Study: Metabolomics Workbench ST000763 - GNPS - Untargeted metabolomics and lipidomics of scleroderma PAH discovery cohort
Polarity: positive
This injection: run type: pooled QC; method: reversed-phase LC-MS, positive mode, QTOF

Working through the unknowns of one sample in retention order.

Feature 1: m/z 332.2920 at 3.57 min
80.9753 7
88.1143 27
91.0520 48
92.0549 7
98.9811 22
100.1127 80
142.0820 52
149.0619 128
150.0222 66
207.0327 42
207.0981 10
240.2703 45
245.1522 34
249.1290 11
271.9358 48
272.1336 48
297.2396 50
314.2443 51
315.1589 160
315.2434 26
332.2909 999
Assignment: Ion formula probably C20H39NNaO+. This ion alone may not settle the call.

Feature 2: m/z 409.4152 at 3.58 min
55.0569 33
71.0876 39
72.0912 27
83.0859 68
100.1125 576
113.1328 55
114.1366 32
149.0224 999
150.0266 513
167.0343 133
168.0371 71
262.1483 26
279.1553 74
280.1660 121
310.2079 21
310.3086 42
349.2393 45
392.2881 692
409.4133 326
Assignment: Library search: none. Formula: undetermined. Low-mass fragments fit 113.1328 C8H17+, 100.1125 C6H14N+, 83.0859 C6H11+.

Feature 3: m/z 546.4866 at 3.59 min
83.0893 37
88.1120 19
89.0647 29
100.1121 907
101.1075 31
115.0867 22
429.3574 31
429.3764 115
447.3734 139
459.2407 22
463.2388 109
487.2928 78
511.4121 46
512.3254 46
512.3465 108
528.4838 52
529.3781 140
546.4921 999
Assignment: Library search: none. Formula candidates: C35H64NO3+ (29% of fragment height). Low-mass fragments fit 100.1121 C6H14N+.

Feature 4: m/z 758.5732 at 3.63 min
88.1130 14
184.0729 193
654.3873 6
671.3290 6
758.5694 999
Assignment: Ion formula probably C42H81NO8P+. This scan alone may not settle the call.
Peak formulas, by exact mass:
758.5694: C42H81NO8P+ precursor
184.0729: C5H15NO4P+
88.1130: C5H14N+

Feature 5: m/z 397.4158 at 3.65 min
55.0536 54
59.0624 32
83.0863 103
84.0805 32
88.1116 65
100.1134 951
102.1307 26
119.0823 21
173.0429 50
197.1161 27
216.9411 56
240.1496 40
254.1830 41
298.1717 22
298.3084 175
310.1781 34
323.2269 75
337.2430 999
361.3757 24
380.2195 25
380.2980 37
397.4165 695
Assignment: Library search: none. Formula: undetermined. Low-mass fragments fit 88.1116 C5H14N+, 83.0863 C6H11+, 55.0536 C4H7+.

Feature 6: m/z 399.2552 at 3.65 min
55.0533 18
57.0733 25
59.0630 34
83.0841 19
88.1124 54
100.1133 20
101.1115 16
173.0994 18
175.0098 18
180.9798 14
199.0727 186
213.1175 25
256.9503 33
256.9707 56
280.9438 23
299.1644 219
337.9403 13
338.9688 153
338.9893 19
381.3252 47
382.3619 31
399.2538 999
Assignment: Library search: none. Formula: undetermined. Low-mass fragments fit 88.1124 C5H14N+.

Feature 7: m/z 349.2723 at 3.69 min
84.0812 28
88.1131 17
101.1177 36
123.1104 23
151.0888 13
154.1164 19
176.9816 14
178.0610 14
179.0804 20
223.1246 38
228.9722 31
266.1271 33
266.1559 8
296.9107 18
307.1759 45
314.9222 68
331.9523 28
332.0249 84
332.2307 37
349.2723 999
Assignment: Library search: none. Formula: undetermined. Low-mass fragments fit 88.1131 C5H14N+, 84.0812 C5H10N+.

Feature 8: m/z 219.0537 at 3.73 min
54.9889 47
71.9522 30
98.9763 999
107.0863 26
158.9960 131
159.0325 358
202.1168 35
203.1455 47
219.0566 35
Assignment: Likely metal adduct ion.

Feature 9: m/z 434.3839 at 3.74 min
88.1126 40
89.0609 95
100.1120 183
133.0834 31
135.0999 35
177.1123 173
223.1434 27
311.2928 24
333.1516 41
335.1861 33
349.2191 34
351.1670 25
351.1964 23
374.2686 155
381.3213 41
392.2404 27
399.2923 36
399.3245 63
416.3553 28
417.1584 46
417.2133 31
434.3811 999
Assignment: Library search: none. Formula: undetermined. Low-mass fragments fit 100.1120 C6H14N+, 88.1126 C5H14N+.

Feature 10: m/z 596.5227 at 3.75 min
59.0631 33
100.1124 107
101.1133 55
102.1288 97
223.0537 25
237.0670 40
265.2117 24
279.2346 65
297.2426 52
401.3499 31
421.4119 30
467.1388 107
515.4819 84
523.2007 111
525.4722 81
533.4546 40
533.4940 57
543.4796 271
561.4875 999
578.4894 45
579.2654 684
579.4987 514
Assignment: Ion formula probably C36H70NO5+. This ion alone may not settle the call.
Peak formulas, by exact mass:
579.4987: C36H67O5+
561.4875: C36H65O4+
543.4796: C36H63O3+
533.4940: C35H65O3+
515.4819: C35H63O2+
297.2426: C18H33O3+

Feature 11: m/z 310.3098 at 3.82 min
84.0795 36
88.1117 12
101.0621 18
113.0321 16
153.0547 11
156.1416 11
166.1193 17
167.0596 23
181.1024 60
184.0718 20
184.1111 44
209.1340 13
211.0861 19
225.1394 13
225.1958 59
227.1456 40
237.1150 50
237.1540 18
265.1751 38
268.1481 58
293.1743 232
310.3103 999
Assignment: Ion formula probably C20H40NO+. Possibly formed in the source.

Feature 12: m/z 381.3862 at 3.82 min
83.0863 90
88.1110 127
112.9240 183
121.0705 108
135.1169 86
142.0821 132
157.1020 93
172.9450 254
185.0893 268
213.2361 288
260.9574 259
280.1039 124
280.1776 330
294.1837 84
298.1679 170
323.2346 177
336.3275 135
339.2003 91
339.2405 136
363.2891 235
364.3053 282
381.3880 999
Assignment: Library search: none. Formula: undetermined. Neutral losses: C2H7N to 336.3275. Low-mass fragments fit 157.1020 C12H13+, 135.1169 C10H15+, 83.0863 C6H11+.

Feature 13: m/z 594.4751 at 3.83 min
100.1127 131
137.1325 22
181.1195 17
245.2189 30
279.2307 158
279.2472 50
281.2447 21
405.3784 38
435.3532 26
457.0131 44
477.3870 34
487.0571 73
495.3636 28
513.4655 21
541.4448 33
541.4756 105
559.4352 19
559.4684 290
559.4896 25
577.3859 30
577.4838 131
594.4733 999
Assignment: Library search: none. Formula: undetermined. Low-mass fragments fit 137.1325 C10H17+, 100.1127 C6H14N+.

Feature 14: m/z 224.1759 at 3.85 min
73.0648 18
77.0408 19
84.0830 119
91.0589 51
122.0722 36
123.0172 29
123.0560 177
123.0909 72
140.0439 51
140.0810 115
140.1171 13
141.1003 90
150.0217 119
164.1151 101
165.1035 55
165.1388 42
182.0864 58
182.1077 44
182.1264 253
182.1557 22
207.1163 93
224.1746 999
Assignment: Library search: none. Formula: undetermined. Neutral losses: C3H9N to 165.1035. Low-mass fragments fit 165.1388 C10H17N2+, 123.0909 C7H11N2+.

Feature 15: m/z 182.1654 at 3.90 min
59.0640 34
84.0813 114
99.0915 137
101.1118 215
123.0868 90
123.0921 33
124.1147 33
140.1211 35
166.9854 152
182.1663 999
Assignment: Ion formula probably C10H20N3+. This scan alone may not settle the call.

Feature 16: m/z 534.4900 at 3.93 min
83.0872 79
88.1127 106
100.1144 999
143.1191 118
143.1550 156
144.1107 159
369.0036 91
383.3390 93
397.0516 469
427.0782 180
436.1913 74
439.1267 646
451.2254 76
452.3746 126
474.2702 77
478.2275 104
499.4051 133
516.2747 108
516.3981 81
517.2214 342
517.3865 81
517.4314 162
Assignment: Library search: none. Formula: undetermined. Low-mass fragments fit 143.1550 C8H19N2+, 88.1127 C5H14N+.

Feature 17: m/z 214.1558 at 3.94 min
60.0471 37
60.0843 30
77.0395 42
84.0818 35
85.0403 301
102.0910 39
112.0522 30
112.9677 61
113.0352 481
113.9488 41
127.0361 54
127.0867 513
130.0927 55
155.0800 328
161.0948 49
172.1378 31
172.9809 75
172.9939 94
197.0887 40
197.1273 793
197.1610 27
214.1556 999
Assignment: C10H20N3O2+; most likely C10H19N3O2 as [M+H]+. No structure assigned. This scan alone may not settle the call.
Peak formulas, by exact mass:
214.1556: C10H20N3O2+ precursor
127.0867: C6H11N2O+
113.0352: C4H5N2O2+
102.0910: C5H12NO+
85.0403: C3H5N2O+
84.0818: C5H10N+
77.0395: C6H5+

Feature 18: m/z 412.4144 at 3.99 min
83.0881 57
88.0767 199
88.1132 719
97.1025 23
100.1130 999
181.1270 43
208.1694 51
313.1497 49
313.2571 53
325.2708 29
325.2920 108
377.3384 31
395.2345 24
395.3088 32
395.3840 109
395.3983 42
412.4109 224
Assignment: Ion formula probably C26H54NO2+. This scan alone may not settle the call.
Peak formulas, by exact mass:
412.4109: C26H54NO2+ precursor
100.1130: C6H14N+
88.0767: C4H10NO+

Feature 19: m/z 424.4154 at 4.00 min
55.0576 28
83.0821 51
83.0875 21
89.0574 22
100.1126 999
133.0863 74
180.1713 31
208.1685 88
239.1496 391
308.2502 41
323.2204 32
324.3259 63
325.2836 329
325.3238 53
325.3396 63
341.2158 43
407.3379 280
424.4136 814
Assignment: Ion formula probably C27H54NO2+.

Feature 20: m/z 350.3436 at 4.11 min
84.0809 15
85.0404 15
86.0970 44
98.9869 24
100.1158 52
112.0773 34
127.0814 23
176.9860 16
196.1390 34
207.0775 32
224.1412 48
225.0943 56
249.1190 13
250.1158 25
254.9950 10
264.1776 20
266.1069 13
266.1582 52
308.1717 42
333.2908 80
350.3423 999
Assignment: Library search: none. Formula: undetermined. Low-mass fragments fit 86.0970 C5H12N+, 85.0404 C3H5N2O+, 84.0809 C5H10N+.

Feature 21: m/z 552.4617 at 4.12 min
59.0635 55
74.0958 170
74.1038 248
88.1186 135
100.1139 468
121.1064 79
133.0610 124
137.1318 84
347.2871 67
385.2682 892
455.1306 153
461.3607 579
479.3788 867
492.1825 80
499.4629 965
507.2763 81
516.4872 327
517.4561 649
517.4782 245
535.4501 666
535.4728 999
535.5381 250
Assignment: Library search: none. Formula: undetermined. Neutral losses: HCl to 516.4872. Low-mass fragments fit 137.1318 C10H17+, 74.0958 C4H12N+.

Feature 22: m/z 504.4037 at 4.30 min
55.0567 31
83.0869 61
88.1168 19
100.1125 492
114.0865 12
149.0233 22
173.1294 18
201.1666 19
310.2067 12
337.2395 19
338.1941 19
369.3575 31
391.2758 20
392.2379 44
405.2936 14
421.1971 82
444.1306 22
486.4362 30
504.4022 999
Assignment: Ion formula probably C31H54NO4+. This scan alone may not settle the call.
Peak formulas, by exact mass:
504.4022: C31H54NO4+ precursor
149.0233: C8H5O3+
100.1125: C6H14N+
